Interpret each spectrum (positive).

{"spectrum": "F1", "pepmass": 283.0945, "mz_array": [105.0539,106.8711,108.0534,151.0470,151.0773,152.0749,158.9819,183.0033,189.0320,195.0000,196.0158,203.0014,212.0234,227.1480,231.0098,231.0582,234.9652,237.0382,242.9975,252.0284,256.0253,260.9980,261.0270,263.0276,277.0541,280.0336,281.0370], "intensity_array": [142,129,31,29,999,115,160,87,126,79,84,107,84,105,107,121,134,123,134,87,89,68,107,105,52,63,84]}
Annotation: Ion formula probably C17H15O4+. This ion alone may not settle the call. Some main peaks are unassigned, so the spectrum may be mixed. Retention 5.2 min.

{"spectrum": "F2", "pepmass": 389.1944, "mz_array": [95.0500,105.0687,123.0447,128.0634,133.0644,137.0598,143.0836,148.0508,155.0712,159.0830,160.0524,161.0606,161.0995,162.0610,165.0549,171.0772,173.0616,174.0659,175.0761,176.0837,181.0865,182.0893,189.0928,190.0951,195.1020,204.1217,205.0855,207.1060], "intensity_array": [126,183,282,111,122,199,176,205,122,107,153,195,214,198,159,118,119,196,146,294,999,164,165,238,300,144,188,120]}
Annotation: Likely formula C22H28O6 ([M+H]+, ion C22H29O6+). Confidence 0.79. Retention 5.0 min.
Structure candidates for C22H28O6 [M+H]+, most likely first: 10% Pellucidin A, COc1cc(OC)c(C2CCC2c2cc(OC)c(OC)cc2OC)cc1OC; 4% CCCC12C=C(OC)C(=O)C=C1OC(c1cc(OC)c(OC)c(OC)c1)C2C; 3% C=CCC12CC(OC)C(=O)C=C1OC(c1cc(OC)c(OC)c(OC)c1)C2C; 83% other
Peaks: 205.0855 C12H13O3+ (loss of C10H16O3); 195.1020 C11H15O3+ (loss of C11H14O3); 189.0928 C12H13O2+; 181.0865 C10H13O3+; 175.0761 C11H11O2+; 173.0616 C11H9O2+; 165.0549 C9H9O3+; 161.0606 C10H9O2+; 155.0712 C8H11O3+; 137.0598 C8H9O2+; 133.0644 C9H9O+; 123.0447 C7H7O2+; 105.0687 C8H9+; 95.0500 C6H7O+

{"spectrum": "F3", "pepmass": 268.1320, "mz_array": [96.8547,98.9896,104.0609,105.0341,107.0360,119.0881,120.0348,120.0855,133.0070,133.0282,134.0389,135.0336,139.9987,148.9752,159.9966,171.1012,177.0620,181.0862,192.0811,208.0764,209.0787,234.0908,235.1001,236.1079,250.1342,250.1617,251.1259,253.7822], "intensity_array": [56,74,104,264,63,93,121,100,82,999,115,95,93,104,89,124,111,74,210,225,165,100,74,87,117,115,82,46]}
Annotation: Ion formula probably C17H18NO2+. Confidence 0.60. Retention 5.1 min.
Peaks: 236.1079 C16H14NO+ (loss of CH4O); 234.0908 C16H12NO+ (loss of CH6O); 208.0764 C14H10NO+ (loss of C3H8O); 192.0811 C14H10N+ (loss of C3H8O2); 133.0282 C8H5O2+ (loss of C9H13N); 105.0341 C7H5O+ (loss of C10H13NO)

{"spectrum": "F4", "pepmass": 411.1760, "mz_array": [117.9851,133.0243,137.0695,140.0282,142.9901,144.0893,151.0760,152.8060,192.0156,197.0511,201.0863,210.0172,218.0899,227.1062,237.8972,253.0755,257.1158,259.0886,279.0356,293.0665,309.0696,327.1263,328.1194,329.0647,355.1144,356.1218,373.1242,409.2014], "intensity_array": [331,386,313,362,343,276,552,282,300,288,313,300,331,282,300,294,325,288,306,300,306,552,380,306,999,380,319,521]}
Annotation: Ion formula probably C22H28NaO6+. This ion alone may not settle the call. Some main peaks are unassigned, so the spectrum may be mixed. Retention 5.0 min.

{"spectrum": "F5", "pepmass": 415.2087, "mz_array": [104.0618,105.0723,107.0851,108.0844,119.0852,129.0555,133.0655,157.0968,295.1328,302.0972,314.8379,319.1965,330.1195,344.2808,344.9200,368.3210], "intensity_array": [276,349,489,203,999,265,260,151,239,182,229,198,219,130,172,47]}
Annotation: Ion formula probably C24H31O6+. Confidence 0.81. Retention 5.4 min.
Peaks: 295.1328 C19H19O3+ (loss of C5H12O3); 133.0655 C9H9O+; 129.0555 C6H9O3+; 119.0852 C9H11+; 107.0851 C8H11+

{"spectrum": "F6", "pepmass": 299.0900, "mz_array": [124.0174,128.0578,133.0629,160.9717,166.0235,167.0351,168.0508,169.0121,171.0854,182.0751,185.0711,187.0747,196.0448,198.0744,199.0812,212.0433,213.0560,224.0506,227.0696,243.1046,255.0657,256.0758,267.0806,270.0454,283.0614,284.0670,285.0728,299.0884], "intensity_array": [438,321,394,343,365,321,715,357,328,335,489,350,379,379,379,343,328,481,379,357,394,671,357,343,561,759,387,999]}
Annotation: Ion formula C17H15O5+; adduct and structure open. Some main peaks are unassigned, so the spectrum may be mixed. Retention 5.3 min.

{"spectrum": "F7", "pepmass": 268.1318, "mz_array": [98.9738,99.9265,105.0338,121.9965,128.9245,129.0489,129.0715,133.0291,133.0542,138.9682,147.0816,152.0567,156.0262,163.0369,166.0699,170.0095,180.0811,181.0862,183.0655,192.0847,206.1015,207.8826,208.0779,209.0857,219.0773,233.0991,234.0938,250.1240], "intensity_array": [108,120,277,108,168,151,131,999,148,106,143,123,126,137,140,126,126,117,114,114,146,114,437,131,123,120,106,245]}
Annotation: Likely formula C17H17NO2 ([M+H]+, ion C17H18NO2+). Confidence 0.82. Retention 5.0 min.
Structure candidates for C17H17NO2 [M+H]+, most likely first: 10% 6-Azaequilenin, CC12CCc3c(cnc4cc(O)ccc34)C1CCC2=O; 8% 3-hydroxy-2-(3-propan-2-ylphenyl)-3H-isoindol-1-one, CC(C)c1cccc(N2C(=O)c3ccccc3C2O)c1; 82% other
Peaks: 250.1240 C17H16NO+ (loss of H2O); 234.0938 C16H12NO+ (loss of CH6O); 233.0991 C17H13O+ (loss of H2O + NH3); 208.0779 C14H10NO+ (loss of C3H8O); 180.0811 C13H10N+ (loss of C4H8O2); 147.0816 C10H11O+ (loss of C7H7NO); 133.0291 C8H5O2+ (loss of C9H13N); 129.0715 C10H9+ (loss of C7H9NO2); 105.0338 C7H5O+ (loss of C10H13NO)

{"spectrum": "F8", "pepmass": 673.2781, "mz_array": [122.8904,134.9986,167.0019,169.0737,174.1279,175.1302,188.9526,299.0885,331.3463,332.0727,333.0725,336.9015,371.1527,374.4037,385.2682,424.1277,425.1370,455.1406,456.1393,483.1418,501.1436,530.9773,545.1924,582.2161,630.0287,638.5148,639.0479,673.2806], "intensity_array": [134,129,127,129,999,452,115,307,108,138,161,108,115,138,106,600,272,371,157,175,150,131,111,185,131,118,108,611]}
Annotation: Candidate ion formulas, none certain: C41H36F3N4O2+, score 0.62. If right, neutral C41H35F3N4O2, [M+H]+. Assuming C41H36F3N4O2+: assigned ions: 582.2161 C38H27F3N3+, 456.1393 C31H19FNO2+, 169.0737 C6H9N4O2+. Precursor loses C3H9NO2 to 582.2161. Retention 5.3 min.

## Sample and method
Acquired on: maXis
Preparation in this study: Compounds diluted from 10 mM DMSO stock to 10 µM in methanol; Kinetex C18 column, 7 min water-acetonitrile gradient with 0.1% formic acid; maXis qTOF, positive ESI, data-dependent MS/MS.
Method: Bruker maXis qTOF, positive ESI, C18 reversed phase LC-MS/MS
Material: natural product library compound MLS000697739
Run type: standard
Title: NIH Natural Products Library
Repository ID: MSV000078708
